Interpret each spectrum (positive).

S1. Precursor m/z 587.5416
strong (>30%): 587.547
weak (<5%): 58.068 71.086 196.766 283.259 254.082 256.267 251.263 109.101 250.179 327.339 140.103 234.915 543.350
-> The ion is C36H72N2NaO2+. This ion alone may not settle the call. Elutes at 233 s.

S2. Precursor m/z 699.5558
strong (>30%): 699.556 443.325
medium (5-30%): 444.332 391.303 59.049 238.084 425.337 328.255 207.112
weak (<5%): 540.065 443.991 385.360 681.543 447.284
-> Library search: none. Candidate ion formulas, none certain: C45H71N4O2+ (score 0.08, explains 78%). Low-mass fragments fit 59.049 C3H7O+. Elutes at 221 s.

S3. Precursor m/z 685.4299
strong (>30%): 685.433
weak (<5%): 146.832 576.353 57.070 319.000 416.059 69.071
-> The ion is C42H63NaO4P+. This ion alone may not settle the call. Elutes at 227 s.

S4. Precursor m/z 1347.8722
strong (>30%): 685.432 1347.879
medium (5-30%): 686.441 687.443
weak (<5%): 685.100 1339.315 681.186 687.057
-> The ion is C84H126NaO8P2+. This ion alone may not settle the call. Some main peaks are unassigned, so the spectrum may be mixed. Elutes at 226 s.

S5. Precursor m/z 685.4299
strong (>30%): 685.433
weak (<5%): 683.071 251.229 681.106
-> The ion is C42H63NaO4P+. This ion alone may not settle the call. Elutes at 227 s.

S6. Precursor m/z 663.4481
strong (>30%): 495.268 496.272 439.204
medium (5-30%): 57.070 551.328 440.206 383.143 552.329
weak (<5%): 552.356 251.047 497.266 327.082 384.142 147.114
-> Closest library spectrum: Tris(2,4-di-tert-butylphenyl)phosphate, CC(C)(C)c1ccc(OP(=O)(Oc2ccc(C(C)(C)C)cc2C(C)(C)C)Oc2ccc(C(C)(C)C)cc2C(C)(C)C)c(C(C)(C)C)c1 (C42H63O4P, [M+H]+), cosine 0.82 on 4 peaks; too weak to name it. No confident formula. Low-mass fragments fit 57.070 C4H9+. Elutes at 225 s.

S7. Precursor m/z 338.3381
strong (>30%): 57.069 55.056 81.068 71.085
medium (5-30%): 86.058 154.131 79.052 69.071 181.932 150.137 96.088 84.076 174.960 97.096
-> The ion is C22H44NO+. This scan alone may not settle the call. Some main peaks are unassigned, so the spectrum may be mixed. Elutes at 219 s.

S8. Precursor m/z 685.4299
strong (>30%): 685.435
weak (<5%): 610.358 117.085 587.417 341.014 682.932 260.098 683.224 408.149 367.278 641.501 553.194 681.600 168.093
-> The ion is C42H63NaO4P+. This ion alone may not settle the call. Elutes at 229 s.

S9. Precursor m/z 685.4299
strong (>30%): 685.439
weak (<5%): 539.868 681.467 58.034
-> Best ion formula, uncertain: C42H63NaO4P+. This ion alone may not settle the call. Elutes at 226 s.

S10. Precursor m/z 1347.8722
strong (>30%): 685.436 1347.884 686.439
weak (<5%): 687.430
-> The ion is C84H126NaO8P2+. This ion alone may not settle the call. Some main peaks are unassigned, so the spectrum may be mixed. Elutes at 223 s.

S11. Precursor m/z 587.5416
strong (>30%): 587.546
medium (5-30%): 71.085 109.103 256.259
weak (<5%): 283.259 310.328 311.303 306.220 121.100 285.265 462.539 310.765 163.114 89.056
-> Best ion formula, uncertain: C36H72N2NaO2+. This ion alone may not settle the call. Elutes at 231 s.

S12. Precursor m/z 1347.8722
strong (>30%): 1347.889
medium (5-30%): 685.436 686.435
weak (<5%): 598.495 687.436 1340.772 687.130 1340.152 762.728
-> The ion is C84H126NaO8P2+. This ion alone may not settle the call. Elutes at 224 s.

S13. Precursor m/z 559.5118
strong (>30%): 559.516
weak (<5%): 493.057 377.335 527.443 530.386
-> The ion is C34H68N2NaO2+. This ion alone may not settle the call. Elutes at 216 s.

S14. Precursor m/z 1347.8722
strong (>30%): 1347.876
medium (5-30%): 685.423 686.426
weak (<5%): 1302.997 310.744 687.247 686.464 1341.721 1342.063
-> The ion is C84H126NaO8P2+. This ion alone may not settle the call. Elutes at 227 s.

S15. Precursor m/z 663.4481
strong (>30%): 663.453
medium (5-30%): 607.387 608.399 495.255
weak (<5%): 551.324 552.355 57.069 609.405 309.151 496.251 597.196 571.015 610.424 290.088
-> C42H64O4P+; most likely C42H63O4P as [M+H]+. No structure assigned. Elutes at 231 s.
Structure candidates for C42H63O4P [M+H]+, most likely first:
Tris(2,4-di-tert-butylphenyl)phosphate, CC(C)(C)c1ccc(OP(=O)(Oc2ccc(C(C)(C)C)cc2C(C)(C)C)Oc2ccc(C(C)(C)C)cc2C(C)(C)C)c(C(C)(C)C)c1, p=36%
tris(2,6-ditert-butylphenyl) phosphate, CC(C)(C)c1cccc(C(C)(C)C)c1OP(=O)(Oc1c(C(C)(C)C)cccc1C(C)(C)C)Oc1c(C(C)(C)C)cccc1C(C)(C)C, p=6%
other, p=58%
Peak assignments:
663.453: C42H64O4P+ (precursor)
607.387: C38H56O4P+ (C4H8 lost)
551.324: C34H48O4P+
57.069: C4H9+

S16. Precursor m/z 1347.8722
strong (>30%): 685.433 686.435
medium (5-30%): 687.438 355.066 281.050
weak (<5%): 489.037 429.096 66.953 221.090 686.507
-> The ion is C84H126NaO8P2+. This ion alone may not settle the call. Some main peaks are unassigned, so the spectrum may be mixed. Elutes at 227 s.

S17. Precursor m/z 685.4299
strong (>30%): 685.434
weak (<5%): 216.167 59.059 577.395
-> The ion is C42H63NaO4P+. This ion alone may not settle the call. Elutes at 227 s.

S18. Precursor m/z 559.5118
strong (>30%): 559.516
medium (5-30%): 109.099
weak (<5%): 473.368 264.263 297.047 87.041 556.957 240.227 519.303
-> The ion is C34H68N2NaO2+. This ion alone may not settle the call. Elutes at 216 s.

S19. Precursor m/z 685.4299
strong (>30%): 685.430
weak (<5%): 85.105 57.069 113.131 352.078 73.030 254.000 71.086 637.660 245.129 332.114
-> The ion is C42H63NaO4P+. This ion alone may not settle the call. Elutes at 229 s.

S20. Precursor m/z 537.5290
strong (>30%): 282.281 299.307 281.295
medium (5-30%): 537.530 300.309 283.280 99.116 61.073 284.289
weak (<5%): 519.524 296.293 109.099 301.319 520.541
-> The ion is C34H69N2O2+. This scan alone may not settle the call. Elutes at 216 s.

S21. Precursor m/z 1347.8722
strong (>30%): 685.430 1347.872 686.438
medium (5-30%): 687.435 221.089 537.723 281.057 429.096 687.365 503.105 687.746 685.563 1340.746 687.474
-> The ion is C84H126NaO8P2+. This ion alone may not settle the call. Some main peaks are unassigned, so the spectrum may be mixed. Elutes at 227 s.

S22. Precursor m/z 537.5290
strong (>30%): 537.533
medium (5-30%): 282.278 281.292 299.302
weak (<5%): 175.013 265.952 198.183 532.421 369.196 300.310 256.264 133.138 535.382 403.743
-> [M+H]+ of C34H68N2O2; probably N-[2-(hexadecanoylamino)ethyl]hexadecanamide, CCCCCCCCCCCCCCCC(=O)NCCNC(=O)CCCCCCCCCCCCCCC or a near isomer. Likely class: Fatty Acyls. Elutes at 216 s.
Structure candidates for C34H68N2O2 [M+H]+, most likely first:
N-[2-(hexadecanoylamino)ethyl]hexadecanamide, CCCCCCCCCCCCCCCC(=O)NCCNC(=O)CCCCCCCCCCCCCCC, p=71%
other, p=29%
Peak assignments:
537.533: C34H69N2O2+ (precursor)
299.302: C18H39N2O+
282.278: C18H36NO+
281.292: C18H37N2+
256.264: C16H34NO+
198.183: C12H24NO+

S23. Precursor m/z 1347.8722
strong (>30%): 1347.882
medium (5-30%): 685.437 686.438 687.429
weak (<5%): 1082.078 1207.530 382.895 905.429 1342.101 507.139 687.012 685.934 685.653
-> The ion is C84H126NaO8P2+. This ion alone may not settle the call. Elutes at 226 s.

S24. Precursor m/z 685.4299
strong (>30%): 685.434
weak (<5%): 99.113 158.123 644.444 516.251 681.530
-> The ion is C42H63NaO4P+. This ion alone may not settle the call. Elutes at 229 s.

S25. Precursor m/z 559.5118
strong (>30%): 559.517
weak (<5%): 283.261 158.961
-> C34H68N2NaO2+; most likely C34H68N2O2 as [M+Na]+. No structure assigned. This ion alone may not settle the call. Elutes at 220 s.
Peak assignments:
559.517: C34H68N2NaO2+ (precursor)
283.261: C18H35O2+

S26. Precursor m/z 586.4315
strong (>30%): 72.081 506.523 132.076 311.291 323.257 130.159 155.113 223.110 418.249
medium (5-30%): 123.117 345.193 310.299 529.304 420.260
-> Best ion formula, uncertain: C36H61NO3P+. This scan alone may not settle the call. Some main peaks are unassigned, so the spectrum may be mixed. Elutes at 215 s.

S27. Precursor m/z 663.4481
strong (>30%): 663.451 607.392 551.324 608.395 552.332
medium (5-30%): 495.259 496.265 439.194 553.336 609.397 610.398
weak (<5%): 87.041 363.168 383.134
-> Likely Tris(2,4-di-tert-butylphenyl)phosphate, CC(C)(C)c1ccc(OP(=O)(Oc2ccc(C(C)(C)C)cc2C(C)(C)C)Oc2ccc(C(C)(C)C)cc2C(C)(C)C)c(C(C)(C)C)c1 (C42H63O4P, [M+H]+). Likely class: Organic phosphoric acids and derivatives. Elutes at 229 s.
Structure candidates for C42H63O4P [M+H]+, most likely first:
Tris(2,4-di-tert-butylphenyl)phosphate, CC(C)(C)c1ccc(OP(=O)(Oc2ccc(C(C)(C)C)cc2C(C)(C)C)Oc2ccc(C(C)(C)C)cc2C(C)(C)C)c(C(C)(C)C)c1, p=87%
other, p=13%
Peak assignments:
663.451: C42H64O4P+ (precursor)
607.392: C38H56O4P+ (C4H8 lost)
551.324: C34H48O4P+
363.168: C20H28O4P+

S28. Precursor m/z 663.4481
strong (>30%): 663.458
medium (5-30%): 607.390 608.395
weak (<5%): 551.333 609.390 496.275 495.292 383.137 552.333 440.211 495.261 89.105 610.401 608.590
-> Likely Tris(2,4-di-tert-butylphenyl)phosphate, CC(C)(C)c1ccc(OP(=O)(Oc2ccc(C(C)(C)C)cc2C(C)(C)C)Oc2ccc(C(C)(C)C)cc2C(C)(C)C)c(C(C)(C)C)c1 (C42H63O4P, [M+H]+). Likely class: Organic phosphoric acids and derivatives. Elutes at 224 s.
Structure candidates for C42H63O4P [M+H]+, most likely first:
Tris(2,4-di-tert-butylphenyl)phosphate, CC(C)(C)c1ccc(OP(=O)(Oc2ccc(C(C)(C)C)cc2C(C)(C)C)Oc2ccc(C(C)(C)C)cc2C(C)(C)C)c(C(C)(C)C)c1, p=86%
other, p=14%
Peak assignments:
663.458: C42H64O4P+ (precursor)
607.390: C38H56O4P+ (C4H8 lost)
495.261: C30H40O4P+
383.137: C22H24O4P+

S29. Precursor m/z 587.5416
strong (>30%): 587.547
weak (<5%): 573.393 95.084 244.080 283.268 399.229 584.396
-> The ion is C36H72N2NaO2+. This ion alone may not settle the call. Elutes at 233 s.

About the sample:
Species: Antarctic bacteria
Acquired on: Agilent QTOF
Sample metadata: medium: R2YE; treatment: sodium nitroprusside (SNP)
Dataset: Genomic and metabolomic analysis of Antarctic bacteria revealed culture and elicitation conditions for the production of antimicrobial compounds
Tags: Metabolome, Antarctic, Bacteria
Accession: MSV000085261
